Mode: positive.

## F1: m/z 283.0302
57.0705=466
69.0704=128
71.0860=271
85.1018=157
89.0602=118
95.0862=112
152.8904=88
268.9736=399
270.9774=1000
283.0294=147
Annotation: Reads as inorganic or metal-containing ion. A better scan would help confirm this. Eluted at 14.2 min.

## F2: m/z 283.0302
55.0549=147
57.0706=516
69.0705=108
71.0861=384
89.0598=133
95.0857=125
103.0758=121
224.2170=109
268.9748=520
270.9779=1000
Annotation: Reads as inorganic or metal-containing ion. A better scan would help confirm this. Eluted at 14.2 min.

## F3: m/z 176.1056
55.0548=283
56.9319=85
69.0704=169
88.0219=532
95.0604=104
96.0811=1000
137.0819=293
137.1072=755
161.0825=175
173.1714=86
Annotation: Fragments with one fitting formula: 161.0825 C8H9N4+, 137.0819 C6H9N4+, 96.0811 C6H10N+. Eluted at 14.2 min.

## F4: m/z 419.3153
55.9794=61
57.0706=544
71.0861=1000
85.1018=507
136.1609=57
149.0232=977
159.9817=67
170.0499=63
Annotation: Ion C26H43O4+, likely [M+H]+ of C26H42O4; structure open. Eluted at 14.2 min.
Peak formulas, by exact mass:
  57.0706 C4H9+
  71.0861 C5H11+
  85.1018 C6H13+
  149.0232 C8H5O3+
Chance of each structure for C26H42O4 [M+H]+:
  Diisononyl phthalate, CC(C)CCCCCCOC(=O)c1ccccc1C(=O)OCCCCCCC(C)C (0.30)
  Bis(3,5,5-trimethylhexyl) phthalate, CC(CCOC(=O)c1ccccc1C(=O)OCCC(C)CC(C)(C)C)CC(C)(C)C (0.05)
  bis(2,4-dimethylheptyl) benzene-1,2-dicarboxylate, CCCC(C)CC(C)COC(=O)c1ccccc1C(=O)OCC(C)CC(C)CCC (0.03)
  none of these (0.62)

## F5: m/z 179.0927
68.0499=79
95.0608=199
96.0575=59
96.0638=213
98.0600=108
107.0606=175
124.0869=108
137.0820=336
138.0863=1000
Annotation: Composition C8H11N4O+; not identified further. A better scan would help confirm this. Some main peaks are unassigned, so the spectrum may be mixed. Eluted at 14.2 min.

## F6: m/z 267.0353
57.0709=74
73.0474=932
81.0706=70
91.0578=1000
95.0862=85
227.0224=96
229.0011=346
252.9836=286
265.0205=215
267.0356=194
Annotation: Reads as metal adduct ion. A better scan would help confirm this. Eluted at 14.2 min.

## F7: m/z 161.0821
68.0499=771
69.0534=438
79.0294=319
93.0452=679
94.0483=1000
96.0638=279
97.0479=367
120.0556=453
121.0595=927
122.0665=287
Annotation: Best ion formula, uncertain: C8H9N4+. Some main peaks are unassigned, so the spectrum may be mixed. Eluted at 14.2 min.

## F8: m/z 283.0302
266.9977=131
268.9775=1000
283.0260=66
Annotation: Reads as inorganic or metal-containing ion. Eluted at 14.2 min.

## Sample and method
MS platform: Q Exactive HF
Preparation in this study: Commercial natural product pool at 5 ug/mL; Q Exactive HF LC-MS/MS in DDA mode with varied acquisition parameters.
Dose: 5 ug/mL
Method: DDA, isotope exclusion off
Material: commercial natural products pool
Data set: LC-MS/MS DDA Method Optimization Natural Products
